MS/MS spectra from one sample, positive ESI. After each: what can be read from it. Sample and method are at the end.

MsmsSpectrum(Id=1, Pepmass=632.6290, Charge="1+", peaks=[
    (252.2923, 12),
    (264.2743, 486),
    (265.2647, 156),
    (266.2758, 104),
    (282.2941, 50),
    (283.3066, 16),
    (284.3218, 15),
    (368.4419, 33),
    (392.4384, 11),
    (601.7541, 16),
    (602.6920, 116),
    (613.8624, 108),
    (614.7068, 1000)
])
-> Ion formula C42H82NO2+; adduct and structure open. A better scan would help confirm this. Much of the strong signal is not assigned to this ion. Observed at 1457 s.

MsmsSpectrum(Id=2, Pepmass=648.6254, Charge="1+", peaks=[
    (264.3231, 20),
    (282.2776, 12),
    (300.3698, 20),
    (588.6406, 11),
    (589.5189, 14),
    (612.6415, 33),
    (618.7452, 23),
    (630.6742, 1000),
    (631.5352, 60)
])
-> Ion formula C42H82NO3+; adduct and structure open. A better scan would help confirm this. Much of the strong signal is not assigned to this ion. Observed at 1458 s.

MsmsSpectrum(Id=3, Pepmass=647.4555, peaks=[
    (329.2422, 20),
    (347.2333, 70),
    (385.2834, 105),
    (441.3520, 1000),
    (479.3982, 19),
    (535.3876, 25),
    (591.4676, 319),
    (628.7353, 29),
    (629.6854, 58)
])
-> Ion formula C42H64O3P+; adduct and structure open. A better scan would help confirm this. Observed at 1469 s.

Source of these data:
Acquired on: LTQ Velos ETD
Method: LC-MS/MS lipidomics positive mode
Run type: pooled QC
Project: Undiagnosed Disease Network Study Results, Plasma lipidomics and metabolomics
